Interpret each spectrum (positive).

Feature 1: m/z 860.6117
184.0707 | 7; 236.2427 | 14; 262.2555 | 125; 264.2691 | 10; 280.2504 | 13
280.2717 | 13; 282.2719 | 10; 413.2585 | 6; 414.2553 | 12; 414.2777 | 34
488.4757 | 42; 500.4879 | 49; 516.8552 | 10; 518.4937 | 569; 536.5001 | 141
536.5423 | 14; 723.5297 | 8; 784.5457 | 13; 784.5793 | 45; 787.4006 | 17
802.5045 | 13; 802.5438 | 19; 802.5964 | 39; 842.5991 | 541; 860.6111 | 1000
Tentatively the lipid Hex2Cer 34:2;O2 (C46H85NO13, [M+H]+). A better scan would help confirm this. (p = 0.52). Retention time: 324 s.
Peak formulas, by exact mass: 414.2777 = C29H36NO+; 518.4937 = C34H64NO2+; 784.5793 = C40H82NO13+ (C6H4 lost); 842.5991 = C46H84NO12+ (H2O lost); 860.6111 = C46H86NO13+ precursor

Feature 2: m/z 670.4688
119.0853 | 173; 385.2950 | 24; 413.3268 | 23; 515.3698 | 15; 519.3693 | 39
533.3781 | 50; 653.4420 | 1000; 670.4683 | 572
C40H64NO7+; most likely C40H60O7 as [M+NH4]+. No structure assigned. (p = 0.79). Retention time: 328 s.
Chance of each structure for C40H60O7 [M+NH4]+: CCCCCCCCCCCCCCCCCC(=O)OCC(O)C1OC(c2ccc(C)cc2)OC2COC(c3ccc(C)cc3)OC21, p=0.30; CCCCCCCCCCCCCCCCCC(=O)OCC(O)C1OC(c2ccc(C)c(C)c2)OC2COC(c3ccccc3)OC21 (in silico), p=0.03; CCCCCCCCCCCCCCCC(=O)OCC(O)C1OC(c2ccc(CC)cc2)OC2COC(c3ccc(CC)cc3)OC21 (in silico), p=0.03; not listed, p=0.64
Peak formulas, by exact mass: 119.0853 = C9H11+; 653.4420 = C40H61O7+ (NH3 lost); 670.4683 = C40H64NO7+ precursor

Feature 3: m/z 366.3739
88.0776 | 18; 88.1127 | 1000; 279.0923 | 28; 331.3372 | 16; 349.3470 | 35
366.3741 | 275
Tentatively N-pentylnonadec-9-enamide, CCCCCCCCCC=CCCCCCCCC(=O)NCCCCC or a related isomer (C24H47NO, [M+H]+). (p = 0.51). Retention time: 330 s.
Chance of each structure for C24H47NO [M+H]+: N-pentylnonadec-9-enamide, CCCCCCCCCC=CCCCCCCCC(=O)NCCCCC, p=0.16; not listed, p=0.84
Peak formulas, by exact mass: 88.1127 = C5H14N+; 366.3741 = C24H48NO+ precursor

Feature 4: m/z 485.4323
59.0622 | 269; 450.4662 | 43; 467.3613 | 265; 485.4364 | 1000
Ion formula probably C28H57N2O4+. Another ion of the same compound would help confirm this. Retention time: 332 s.

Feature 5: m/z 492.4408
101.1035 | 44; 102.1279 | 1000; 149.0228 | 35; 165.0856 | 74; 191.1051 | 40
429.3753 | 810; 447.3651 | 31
Ion formula probably C31H58NO3+. A better scan would help confirm this. (p = 0.76). Retention time: 333 s.
Peak formulas, by exact mass: 429.3753 = C29H49O2+ (C2H9NO lost)

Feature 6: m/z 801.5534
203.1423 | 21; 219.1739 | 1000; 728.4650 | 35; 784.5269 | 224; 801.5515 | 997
Tentatively Irganox 3114, CC(C)(C)c1cc(Cn2c(=O)n(Cc3cc(C(C)(C)C)c(O)c(C(C)(C)C)c3)c(=O)n(Cc3cc(C(C)(C)C)c(O)c(C(C)(C)C)c3)c2=O)cc(C(C)(C)C)c1O (C48H69N3O6, [M+NH4]+). Class: Benzene and substituted derivatives. (p = 0.65). Retention time: 334 s.
Chance of each structure for C48H69N3O6 [M+NH4]+: Irganox 3114, CC(C)(C)c1cc(Cn2c(=O)n(Cc3cc(C(C)(C)C)c(O)c(C(C)(C)C)c3)c(=O)n(Cc3cc(C(C)(C)C)c(O)c(C(C)(C)C)c3)c2=O)cc(C(C)(C)C)c1O, p=0.65; not listed, p=0.35
Peak formulas, by exact mass: 219.1739 = C15H23O+; 784.5269 = C48H70N3O6+ (NH3 lost); 801.5515 = C48H73N4O6+ precursor

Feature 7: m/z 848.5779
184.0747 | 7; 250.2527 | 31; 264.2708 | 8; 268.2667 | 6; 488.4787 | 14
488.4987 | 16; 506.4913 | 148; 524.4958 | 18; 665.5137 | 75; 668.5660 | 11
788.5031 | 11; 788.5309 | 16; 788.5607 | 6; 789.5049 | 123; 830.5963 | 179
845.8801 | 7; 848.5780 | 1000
Ion formula probably C46H84NNaO9P+. Class: Glycerophospholipids. (p = 0.87). Retention time: 334 s.
Peak formulas, by exact mass: 250.2527 = C17H32N+; 488.4787 = C31H63NNaO+; 789.5049 = C43H75NaO9P+ (C3H9N lost); 848.5780 = C46H84NNaO9P+ precursor

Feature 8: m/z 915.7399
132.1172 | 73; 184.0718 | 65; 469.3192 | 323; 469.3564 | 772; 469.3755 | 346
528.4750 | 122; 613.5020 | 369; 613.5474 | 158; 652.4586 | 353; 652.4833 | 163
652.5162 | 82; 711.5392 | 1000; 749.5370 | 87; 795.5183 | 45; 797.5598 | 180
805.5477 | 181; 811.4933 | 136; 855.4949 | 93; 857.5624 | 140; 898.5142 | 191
Ion formula probably C58H100NaO6+. A better scan would help confirm this. Retention time: 334 s.

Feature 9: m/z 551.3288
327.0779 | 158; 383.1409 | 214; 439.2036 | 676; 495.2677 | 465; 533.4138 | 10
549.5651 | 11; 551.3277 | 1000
C34H48O4P+; most likely C34H47O4P as [M+H]+. No structure assigned. Class: Organic phosphoric acids and derivatives. (p = 0.90). Retention time: 340 s.
Chance of each structure for C34H47O4P [M+H]+: bis(2,4-ditert-butylphenyl) phenyl phosphate, CC(C)(C)c1ccc(OP(=O)(Oc2ccccc2)Oc2ccc(C(C)(C)C)cc2C(C)(C)C)c(C(C)(C)C)c1, p=0.54; not listed, p=0.46
Peak formulas, by exact mass: 327.0779 = C18H16O4P+; 383.1409 = C22H24O4P+ (C12H24 lost); 439.2036 = C26H32O4P+ (C8H16 lost); 495.2677 = C30H40O4P+ (C4H8 lost); 551.3277 = C34H48O4P+ precursor

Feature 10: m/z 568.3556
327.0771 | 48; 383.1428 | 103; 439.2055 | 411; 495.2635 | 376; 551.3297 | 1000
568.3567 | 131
C34H51NO4P+; most likely C34H47O4P as [M+NH4]+. No structure assigned. (p = 0.90). Retention time: 340 s.
Chance of each structure for C34H47O4P [M+NH4]+: bis(2,4-ditert-butylphenyl) phenyl phosphate, CC(C)(C)c1ccc(OP(=O)(Oc2ccccc2)Oc2ccc(C(C)(C)C)cc2C(C)(C)C)c(C(C)(C)C)c1, p=0.22; CC(C)(C)c1ccc(OP(=O)(Oc2ccc(C(C)(C)C)cc2)Oc2ccc(C(C)(C)C)cc2C(C)(C)C)cc1 (in silico), p=0.12; not listed, p=0.66
Peak formulas, by exact mass: 327.0771 = C18H16O4P+; 383.1428 = C22H24O4P+ (C12H27N lost); 439.2055 = C26H32O4P+ (C8H19N lost); 495.2635 = C30H40O4P+ (C4H11N lost); 551.3297 = C34H48O4P+ (NH3 lost); 568.3567 = C34H51NO4P+ precursor

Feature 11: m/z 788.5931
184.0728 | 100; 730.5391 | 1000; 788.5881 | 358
Ion formula probably C42H83N3O8P+. (p = 0.58). Retention time: 347 s.
Chance of each structure for C42H82N3O8P [M+H]+: CCCCCCCCCCCCCCCC(=O)OCC(COP(=O)([O-])OCC[N+](C)(C)C)OC(=O)CCCCCCCCCCCCC1(CCCC)N=N1, p=0.14; CCCCCCCCCCCCCCCCCC(=O)OCC(COP(=O)([O-])OCC[N+](C)(C)C)OC(=O)CCCCCCCCCCC1(CCCC)N=N1, p=0.05; CCCCCCCCCCCCCCCCCC(=O)OCC(COP(=O)([O-])OCC[N+](C)(C)C)OC(=O)CCCCC1(CCCCCCCCCC)N=N1, p=0.03; not listed, p=0.78
Peak formulas, by exact mass: 730.5391 = C40H77NO8P+ (C2H6N2 lost); 788.5881 = C42H83N3O8P+ precursor

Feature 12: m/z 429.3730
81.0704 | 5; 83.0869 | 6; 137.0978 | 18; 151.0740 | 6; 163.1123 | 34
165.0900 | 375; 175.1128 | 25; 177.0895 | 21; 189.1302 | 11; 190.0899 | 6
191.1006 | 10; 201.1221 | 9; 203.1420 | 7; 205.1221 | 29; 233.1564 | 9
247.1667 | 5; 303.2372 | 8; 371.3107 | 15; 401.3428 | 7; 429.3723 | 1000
Ion formula C29H49O2+; adduct and structure open. A better scan would help confirm this. Retention time: 348 s.

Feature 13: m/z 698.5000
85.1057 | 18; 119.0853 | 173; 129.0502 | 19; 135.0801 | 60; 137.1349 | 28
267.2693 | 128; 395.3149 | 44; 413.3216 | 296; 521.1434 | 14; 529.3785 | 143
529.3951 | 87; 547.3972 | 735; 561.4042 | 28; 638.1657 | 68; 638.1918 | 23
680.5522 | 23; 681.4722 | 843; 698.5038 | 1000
Ion formula probably C42H68NO7+. (p = 0.64). Retention time: 350 s.
Chance of each structure for C42H64O7 [M+NH4]+: CCCCCCCCCCCCCCCCCC(=O)OCC(O)C1OC(c2ccc(C)c(C)c2)OC2COC(c3ccc(C)c(C)c3)OC21, p=0.23; not listed, p=0.77
Peak formulas, by exact mass: 119.0853 = C9H11+; 135.0801 = C9H11O+; 267.2693 = C18H35O+; 395.3149 = C24H43O4+; 529.3785 = C32H51NO5+•; 547.3972 = C33H55O6+ (C9H13NO lost); 681.4722 = C42H65O7+ (NH3 lost); 698.5038 = C42H68NO7+ precursor

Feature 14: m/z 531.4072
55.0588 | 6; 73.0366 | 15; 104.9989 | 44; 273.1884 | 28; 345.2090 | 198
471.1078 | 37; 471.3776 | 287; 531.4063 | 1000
Ion formula probably C30H59O5S+. Retention time: 353 s.

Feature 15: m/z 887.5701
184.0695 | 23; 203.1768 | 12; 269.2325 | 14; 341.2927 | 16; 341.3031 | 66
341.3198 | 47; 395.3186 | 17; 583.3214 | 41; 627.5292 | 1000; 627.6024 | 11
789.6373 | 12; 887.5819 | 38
Tentatively the lipid PI 38:4 (C47H83O13P, [M+H]+). (p = 0.63). Retention time: 357 s.
Peak formulas, by exact mass: 341.3198 = C25H41+; 583.3214 = C27H52O11P+

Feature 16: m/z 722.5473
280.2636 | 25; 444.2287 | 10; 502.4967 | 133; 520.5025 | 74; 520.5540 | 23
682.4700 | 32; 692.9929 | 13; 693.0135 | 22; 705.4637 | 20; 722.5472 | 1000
Ion formula probably C40H78NNaO6P+. Another ion of the same compound would help confirm this. (p = 0.66). Retention time: 358 s.
Peak formulas, by exact mass: 280.2636 = C18H34NO+; 722.5472 = C40H78NNaO6P+ precursor

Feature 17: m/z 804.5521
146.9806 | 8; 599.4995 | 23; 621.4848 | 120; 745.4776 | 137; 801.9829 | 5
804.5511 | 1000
C44H80NNaO8P+; most likely C44H80NO8P as [M+Na]+. No structure assigned. Class: Glycerophospholipids. (p = 0.74). Retention time: 366 s.
Peak formulas, by exact mass: 599.4995 = C37H68NaO4+; 745.4776 = C41H71NaO8P+ (C3H9N lost); 804.5511 = C44H80NNaO8P+ precursor

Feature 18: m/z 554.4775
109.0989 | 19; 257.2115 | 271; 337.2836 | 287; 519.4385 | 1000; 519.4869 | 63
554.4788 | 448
C33H64NO5+; most likely C33H60O5 as [M+NH4]+. No structure assigned. A better scan would help confirm this. (p = 0.80). Retention time: 388 s.
Peak formulas, by exact mass: 257.2115 = C15H29O3+; 519.4385 = C33H59O4+ (H2O + NH3 lost); 554.4788 = C33H64NO5+ precursor

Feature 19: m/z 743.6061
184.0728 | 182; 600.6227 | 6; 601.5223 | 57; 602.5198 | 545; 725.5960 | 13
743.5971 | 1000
Tentative formulas, best first: C42H84N2O6P+ 0.68. Retention time: 391 s.

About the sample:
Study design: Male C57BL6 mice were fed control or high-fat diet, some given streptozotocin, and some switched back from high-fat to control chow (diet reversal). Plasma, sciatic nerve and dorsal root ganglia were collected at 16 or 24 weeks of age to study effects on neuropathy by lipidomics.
Run type: pooled QC
Data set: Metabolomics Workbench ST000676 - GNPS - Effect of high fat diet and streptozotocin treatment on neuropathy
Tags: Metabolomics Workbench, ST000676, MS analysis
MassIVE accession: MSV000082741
